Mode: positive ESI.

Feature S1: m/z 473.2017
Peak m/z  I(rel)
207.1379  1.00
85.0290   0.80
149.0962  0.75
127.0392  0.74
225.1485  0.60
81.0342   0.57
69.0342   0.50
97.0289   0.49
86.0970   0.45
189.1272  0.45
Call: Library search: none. Formula: undetermined. Mass differences fit C12H20O10 to 149.0962. Low-mass fragments fit 149.0962 C10H13O+, 127.0392 C6H7O3+, 97.0289 C5H5O2+, 86.0970 C5H12N+, 85.0290 C4H5O2+. Energy setting: 27.5.

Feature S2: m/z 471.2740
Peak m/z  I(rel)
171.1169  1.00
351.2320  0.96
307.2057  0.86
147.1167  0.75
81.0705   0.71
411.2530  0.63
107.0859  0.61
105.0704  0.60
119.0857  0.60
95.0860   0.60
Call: Likely formula C28H38O6 ([M+H]+, ion C28H39O6+). (p = 0.84). Energy setting: 27.5.
Assigned peaks: 81.0705 C6H9+; 95.0860 C7H11+; 105.0704 C8H9+; 107.0859 C8H11+; 119.0857 C9H11+; 147.1167 C11H15+; 171.1169 C13H15+; 307.2057 C22H27O+ loss of C6H12O5; 351.2320 C24H31O2+ loss of C4H8O4; 411.2530 C26H35O4+ loss of C2H4O2
Possible structures for C28H38O6 [M+H]+ (probability): 3Beta-Hydroxydeoxodihydrodeoxygedunin, CC(=O)OC1CC2C(C)(C)C(O)CCC2(C)C2CCC3(C)C(=CC(=O)OC3c3ccoc3)C12C: 5%; CC(=O)OC1CCC2(C)C(CCC3C2CCC2(C)C(c4ccc(=O)oc4)CCC32OC(C)=O)C1 (in silico): 4%; CC(=O)OC1CCC2(C)C(C1)C(OC(C)=O)CC1C3CCC(c4cccc(=O)o4)C3(C)CCC12: 3%; none of these: 88%

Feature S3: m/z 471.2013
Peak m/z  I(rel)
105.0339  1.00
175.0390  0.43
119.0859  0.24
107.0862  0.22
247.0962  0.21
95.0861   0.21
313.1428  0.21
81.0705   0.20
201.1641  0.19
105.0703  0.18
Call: Best ion formula, uncertain: C26H31O8+. (p = 0.83). Energy setting: 27.5.
Assigned peaks: 81.0705 C6H9+; 95.0861 C7H11+; 105.0339 C7H5O+; 105.0703 C8H9+; 107.0862 C8H11+; 119.0859 C9H11+; 175.0390 C10H7O3+; 201.1641 C15H21+; 247.0962 C14H15O4+

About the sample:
Study organism: Citrus trifoliata
Acquired on: Q Exactive
Study: Reference metabolome of Citrus trifoliata, several tissues, redundant spectra removed
